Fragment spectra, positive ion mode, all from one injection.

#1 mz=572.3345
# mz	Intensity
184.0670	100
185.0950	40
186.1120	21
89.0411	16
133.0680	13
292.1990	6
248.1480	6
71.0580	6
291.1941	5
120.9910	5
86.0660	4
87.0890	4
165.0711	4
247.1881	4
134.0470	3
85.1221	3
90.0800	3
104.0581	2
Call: Ion formula probably C29H51NO8P+. This ion alone may not settle the call. Some main peaks are unassigned, so the spectrum may be mixed. Retention 899 s.

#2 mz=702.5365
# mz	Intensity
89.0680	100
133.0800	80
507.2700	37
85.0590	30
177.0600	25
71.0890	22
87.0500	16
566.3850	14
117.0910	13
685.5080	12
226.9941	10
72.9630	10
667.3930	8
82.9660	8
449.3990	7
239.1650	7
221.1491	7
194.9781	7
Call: Losses from the precursor: NH3 to 685.5080. Formula: undetermined. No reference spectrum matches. Retention 899 s.

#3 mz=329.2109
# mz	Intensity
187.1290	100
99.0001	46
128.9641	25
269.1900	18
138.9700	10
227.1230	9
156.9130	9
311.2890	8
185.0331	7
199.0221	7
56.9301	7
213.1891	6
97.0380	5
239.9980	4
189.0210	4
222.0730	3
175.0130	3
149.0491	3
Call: Ion formula probably C21H29O3+. A better scan would help confirm this. Some main peaks are unassigned, so the spectrum may be mixed. Retention 899 s.

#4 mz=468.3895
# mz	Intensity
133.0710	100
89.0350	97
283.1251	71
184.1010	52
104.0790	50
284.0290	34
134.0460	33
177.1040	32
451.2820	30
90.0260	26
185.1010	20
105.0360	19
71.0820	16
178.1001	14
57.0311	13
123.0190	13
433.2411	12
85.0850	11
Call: Ion formula probably C24H54NO7+. A better scan would help confirm this. Some main peaks are unassigned, so the spectrum may be mixed. Retention 899 s.

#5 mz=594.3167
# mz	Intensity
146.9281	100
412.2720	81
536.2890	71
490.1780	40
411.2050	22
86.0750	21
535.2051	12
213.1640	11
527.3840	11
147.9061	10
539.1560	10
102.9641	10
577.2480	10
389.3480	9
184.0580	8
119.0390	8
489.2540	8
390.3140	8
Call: Composition C29H50NNaO8P+; not identified further. A better scan would help confirm this. Some main peaks are unassigned, so the spectrum may be mixed. Retention 899 s.

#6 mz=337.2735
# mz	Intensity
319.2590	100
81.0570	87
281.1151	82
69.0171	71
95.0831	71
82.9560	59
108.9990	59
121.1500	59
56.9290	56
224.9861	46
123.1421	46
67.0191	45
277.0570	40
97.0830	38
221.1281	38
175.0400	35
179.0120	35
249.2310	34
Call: Ion formula probably C21H37O3+. Some main peaks are unassigned, so the spectrum may be mixed. Retention 899 s.

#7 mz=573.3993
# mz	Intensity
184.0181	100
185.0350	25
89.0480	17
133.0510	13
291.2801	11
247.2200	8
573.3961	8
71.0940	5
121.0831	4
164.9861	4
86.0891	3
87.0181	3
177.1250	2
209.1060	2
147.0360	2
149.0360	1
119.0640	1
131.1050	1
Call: Ion formula probably C31H57O9+. A better scan would help confirm this. Some main peaks are unassigned, so the spectrum may be mixed. Retention 899 s.

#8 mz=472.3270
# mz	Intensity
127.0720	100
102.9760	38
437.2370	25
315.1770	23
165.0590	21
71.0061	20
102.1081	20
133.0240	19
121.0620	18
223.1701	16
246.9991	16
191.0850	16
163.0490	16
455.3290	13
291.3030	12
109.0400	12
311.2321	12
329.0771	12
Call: Composition C25H46NO7+; not identified further. A better scan would help confirm this. Some main peaks are unassigned, so the spectrum may be mixed. Retention 899 s.

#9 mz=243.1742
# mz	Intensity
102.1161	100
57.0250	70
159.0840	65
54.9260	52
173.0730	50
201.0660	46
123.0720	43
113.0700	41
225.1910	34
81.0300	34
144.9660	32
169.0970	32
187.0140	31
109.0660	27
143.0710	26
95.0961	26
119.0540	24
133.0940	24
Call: Formula: undetermined. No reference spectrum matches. Retention 899 s.

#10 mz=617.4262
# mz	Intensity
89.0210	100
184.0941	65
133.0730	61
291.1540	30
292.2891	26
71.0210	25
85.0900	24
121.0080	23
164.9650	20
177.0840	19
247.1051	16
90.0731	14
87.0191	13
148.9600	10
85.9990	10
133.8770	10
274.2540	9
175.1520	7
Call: Ion formula probably C33H61O10+. A better scan would help confirm this. Some main peaks are unassigned, so the spectrum may be mixed. Retention 899 s.

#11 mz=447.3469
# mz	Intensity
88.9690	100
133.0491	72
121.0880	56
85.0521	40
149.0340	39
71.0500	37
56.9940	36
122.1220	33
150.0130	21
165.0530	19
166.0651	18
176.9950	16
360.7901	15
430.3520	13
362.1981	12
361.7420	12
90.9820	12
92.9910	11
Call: Ion formula probably C28H47O4+. Some main peaks are unassigned, so the spectrum may be mixed. Retention 899 s.

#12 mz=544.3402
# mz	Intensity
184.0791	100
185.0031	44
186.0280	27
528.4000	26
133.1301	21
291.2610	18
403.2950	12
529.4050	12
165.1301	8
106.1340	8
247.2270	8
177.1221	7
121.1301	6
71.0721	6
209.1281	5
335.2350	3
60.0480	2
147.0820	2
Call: Composition C28H51NO7P+; not identified further. A better scan would help confirm this. Some main peaks are unassigned, so the spectrum may be mixed. Retention 900 s.

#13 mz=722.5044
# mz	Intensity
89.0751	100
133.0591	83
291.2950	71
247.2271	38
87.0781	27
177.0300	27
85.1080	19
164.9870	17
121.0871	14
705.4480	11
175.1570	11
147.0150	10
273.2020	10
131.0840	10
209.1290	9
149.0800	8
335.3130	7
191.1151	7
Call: Composition C37H72NO12+; not identified further. A better scan would help confirm this. Some main peaks are unassigned, so the spectrum may be mixed. Retention 900 s.

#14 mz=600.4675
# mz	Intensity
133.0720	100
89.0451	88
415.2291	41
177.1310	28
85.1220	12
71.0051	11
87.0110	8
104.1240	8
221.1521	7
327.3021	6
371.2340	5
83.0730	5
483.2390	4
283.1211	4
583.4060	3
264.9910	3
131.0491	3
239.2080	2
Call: Composition C30H66NO10+; not identified further. A better scan would help confirm this. Retention 900 s.

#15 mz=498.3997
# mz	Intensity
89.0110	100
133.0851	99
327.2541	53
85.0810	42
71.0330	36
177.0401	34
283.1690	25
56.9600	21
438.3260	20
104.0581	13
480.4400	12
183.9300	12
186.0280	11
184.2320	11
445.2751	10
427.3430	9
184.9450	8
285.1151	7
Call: Composition C25H56NO8+; not identified further. A better scan would help confirm this. Retention 900 s.

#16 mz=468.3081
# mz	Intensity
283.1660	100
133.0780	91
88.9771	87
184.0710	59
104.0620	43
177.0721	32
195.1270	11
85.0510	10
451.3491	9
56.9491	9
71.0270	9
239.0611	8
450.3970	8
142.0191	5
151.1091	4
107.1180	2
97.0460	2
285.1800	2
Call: Ion formula probably C22H47NO7P+. Likely class: Glycerophospholipids. Retention 900 s.
Peaks:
- 283.1660 C12H28O5P+

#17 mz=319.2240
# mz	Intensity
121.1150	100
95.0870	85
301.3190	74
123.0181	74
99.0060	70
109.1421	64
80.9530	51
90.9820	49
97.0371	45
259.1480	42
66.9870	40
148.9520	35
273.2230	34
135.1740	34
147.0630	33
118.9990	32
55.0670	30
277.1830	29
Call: Formula: undetermined. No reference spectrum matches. Retention 900 s.

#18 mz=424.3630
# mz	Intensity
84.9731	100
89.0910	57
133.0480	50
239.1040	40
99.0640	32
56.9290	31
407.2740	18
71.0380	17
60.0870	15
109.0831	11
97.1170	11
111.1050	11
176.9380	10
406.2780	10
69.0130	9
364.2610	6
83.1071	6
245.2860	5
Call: Composition C22H50NO6+; not identified further. A better scan would help confirm this. Retention 901 s.

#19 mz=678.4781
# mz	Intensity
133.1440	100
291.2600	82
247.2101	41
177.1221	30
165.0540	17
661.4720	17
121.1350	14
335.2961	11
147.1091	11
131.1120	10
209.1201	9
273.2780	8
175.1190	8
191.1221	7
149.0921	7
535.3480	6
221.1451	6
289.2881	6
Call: Composition C35H68NO11+; not identified further. A better scan would help confirm this. Some main peaks are unassigned, so the spectrum may be mixed. Retention 901 s.

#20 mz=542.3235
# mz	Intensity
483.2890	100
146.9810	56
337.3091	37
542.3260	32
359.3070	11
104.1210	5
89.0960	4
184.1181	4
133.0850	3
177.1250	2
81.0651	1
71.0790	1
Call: Ion formula probably C26H50NNaO7P+. A better scan would help confirm this. Retention 901 s.
Peaks:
- 146.9810 C2H5NaO4P+
- 337.3091 C22H41O2+
- 542.3260 C26H50NNaO7P+ precursor

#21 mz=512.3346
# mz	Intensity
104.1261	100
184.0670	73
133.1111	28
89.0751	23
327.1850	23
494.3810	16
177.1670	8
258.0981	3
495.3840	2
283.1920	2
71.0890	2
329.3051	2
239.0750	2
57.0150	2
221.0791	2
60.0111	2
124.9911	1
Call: Ion formula probably C24H51NO8P+. Some main peaks are unassigned, so the spectrum may be mixed. Retention 901 s.

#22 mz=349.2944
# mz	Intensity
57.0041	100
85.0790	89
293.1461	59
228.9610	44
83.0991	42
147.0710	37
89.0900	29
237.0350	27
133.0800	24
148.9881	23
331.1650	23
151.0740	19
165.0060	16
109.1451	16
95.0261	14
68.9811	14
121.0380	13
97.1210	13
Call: Composition C19H41O5+; not identified further. A better scan would help confirm this. Some main peaks are unassigned, so the spectrum may be mixed. Retention 901 s.

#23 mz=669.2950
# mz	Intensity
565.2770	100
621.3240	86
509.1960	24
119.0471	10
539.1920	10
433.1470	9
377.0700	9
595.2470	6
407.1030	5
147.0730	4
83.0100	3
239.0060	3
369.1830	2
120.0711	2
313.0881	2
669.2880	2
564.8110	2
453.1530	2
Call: Formula: undetermined. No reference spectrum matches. Retention 901 s.

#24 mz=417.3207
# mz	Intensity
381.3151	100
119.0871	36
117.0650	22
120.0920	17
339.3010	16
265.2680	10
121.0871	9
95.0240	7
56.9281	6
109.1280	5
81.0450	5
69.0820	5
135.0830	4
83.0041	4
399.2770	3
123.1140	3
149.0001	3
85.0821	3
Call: Formula: undetermined. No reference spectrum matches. Retention 901 s.

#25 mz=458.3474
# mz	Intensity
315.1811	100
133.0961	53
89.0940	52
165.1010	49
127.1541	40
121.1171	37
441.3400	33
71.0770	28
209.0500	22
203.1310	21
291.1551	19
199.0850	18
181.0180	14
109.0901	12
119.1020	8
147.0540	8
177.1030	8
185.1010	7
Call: Composition C25H48NO6+; not identified further. A better scan would help confirm this. Some main peaks are unassigned, so the spectrum may be mixed. Retention 901 s.

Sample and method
Organism: Homo sapiens
Acquired on: Orbitrap Eclipse
Study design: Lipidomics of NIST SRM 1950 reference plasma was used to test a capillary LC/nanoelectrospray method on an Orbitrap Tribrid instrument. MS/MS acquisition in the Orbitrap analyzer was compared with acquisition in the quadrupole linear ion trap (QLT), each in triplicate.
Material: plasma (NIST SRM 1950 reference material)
Method: MS/MS in quadrupole linear ion trap
Project: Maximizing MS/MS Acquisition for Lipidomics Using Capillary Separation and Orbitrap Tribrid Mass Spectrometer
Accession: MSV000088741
